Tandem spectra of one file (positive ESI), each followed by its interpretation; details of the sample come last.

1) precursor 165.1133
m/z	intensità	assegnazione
59.061	175	C2H7N2+ loss of C6H6N2
83.061	413	C4H7N2+ loss of C4H6N2
84.960	885
102.971	119
107.061	516	C6H7N2+ loss of C2H6N2
115.964	208
116.972	52
124.087	1000	C6H10N3+ loss of C2H3N
125.071	159
125.082	50	C5H9N4+ loss of C3H4
125.964	51
148.087	736	C8H10N3+ loss of NH3
149.090	68
165.113	630	precursor
Annotation?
Best ion formula, uncertain: C8H13N4+. Elutes at 0.7 min.

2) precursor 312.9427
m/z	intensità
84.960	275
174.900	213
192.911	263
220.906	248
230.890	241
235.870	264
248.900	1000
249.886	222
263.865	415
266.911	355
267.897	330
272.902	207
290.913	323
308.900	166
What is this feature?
Likely inorganic or metal-containing ion. Elutes at 0.9 min.

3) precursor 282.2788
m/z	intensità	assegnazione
55.055	122	C4H7+
57.071	184	C4H9+
60.045	213	C2H6NO+
69.071	330	C5H9+
71.086	172	C5H11+
83.086	354	C6H11+ loss of C12H25NO
90.977	411
97.102	334	C7H13+ loss of C11H23NO
213.889	133
231.899	185
236.878	119
240.268	366	C16H34N+ loss of C2H2O
241.883	139
282.279	1000	precursor
Best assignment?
The ion is C18H36NO+. Elutes at 0.7 min.

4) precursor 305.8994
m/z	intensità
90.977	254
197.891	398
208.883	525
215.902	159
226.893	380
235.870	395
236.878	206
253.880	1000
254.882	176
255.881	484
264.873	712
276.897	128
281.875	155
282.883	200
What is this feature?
Likely inorganic or metal-containing ion. Elutes at 0.8 min.

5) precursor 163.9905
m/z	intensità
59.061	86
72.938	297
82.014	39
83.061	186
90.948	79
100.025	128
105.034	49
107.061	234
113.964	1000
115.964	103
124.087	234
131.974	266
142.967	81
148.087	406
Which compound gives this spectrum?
Likely iron adduct ion: FeC5H6N3+. Elutes at 0.7 min.

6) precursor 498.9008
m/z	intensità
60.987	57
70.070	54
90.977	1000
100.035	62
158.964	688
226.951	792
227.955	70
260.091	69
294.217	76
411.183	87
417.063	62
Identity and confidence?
Likely salt cluster ion: C7H3O10F6Na6+. Elutes at 0.6 min.

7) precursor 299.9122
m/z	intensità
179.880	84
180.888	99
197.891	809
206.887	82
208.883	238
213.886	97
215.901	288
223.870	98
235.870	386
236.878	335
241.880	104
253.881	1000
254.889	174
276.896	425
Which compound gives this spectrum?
Likely inorganic or metal-containing ion. Elutes at 0.8 min.

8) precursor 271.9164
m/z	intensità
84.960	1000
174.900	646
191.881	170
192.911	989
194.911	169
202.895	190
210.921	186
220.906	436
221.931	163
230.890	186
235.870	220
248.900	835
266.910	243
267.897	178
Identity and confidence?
Likely inorganic or metal-containing ion. Elutes at 0.8 min.

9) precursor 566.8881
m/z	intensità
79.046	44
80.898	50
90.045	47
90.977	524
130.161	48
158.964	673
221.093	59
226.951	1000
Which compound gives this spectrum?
Likely inorganic or metal-containing ion. Elutes at 0.6 min.

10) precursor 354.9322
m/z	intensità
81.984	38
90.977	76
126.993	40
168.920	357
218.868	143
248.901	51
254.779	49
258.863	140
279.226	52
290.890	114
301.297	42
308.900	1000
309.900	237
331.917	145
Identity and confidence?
Likely inorganic or metal-containing ion. Elutes at 0.8 min.

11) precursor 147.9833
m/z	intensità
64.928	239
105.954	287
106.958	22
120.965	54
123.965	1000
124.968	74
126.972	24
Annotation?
Likely inorganic or metal-containing ion. Elutes at 0.7 min.

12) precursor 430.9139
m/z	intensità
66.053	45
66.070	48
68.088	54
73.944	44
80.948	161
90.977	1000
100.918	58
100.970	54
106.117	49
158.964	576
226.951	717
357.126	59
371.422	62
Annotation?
Likely salt cluster ion: C6H6O12Na7+. Elutes at 4.3 min.

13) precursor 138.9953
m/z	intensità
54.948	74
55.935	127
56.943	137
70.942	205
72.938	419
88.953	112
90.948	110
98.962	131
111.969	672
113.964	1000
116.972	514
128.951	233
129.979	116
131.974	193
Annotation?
Likely inorganic or metal-containing ion. Elutes at 0.8 min.

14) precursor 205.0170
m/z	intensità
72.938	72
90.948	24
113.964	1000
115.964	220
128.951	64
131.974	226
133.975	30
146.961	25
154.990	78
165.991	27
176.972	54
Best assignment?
Likely inorganic or metal-containing ion. Elutes at 0.7 min.

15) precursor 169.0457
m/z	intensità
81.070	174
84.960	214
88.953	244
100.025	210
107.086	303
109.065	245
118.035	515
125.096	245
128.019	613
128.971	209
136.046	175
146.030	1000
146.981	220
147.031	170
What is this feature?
No confident match or formula. Elutes at 2.5 min.

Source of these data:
Instrument: Q Exactive
Study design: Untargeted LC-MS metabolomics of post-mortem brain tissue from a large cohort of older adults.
Run details: run type: blank
Dataset: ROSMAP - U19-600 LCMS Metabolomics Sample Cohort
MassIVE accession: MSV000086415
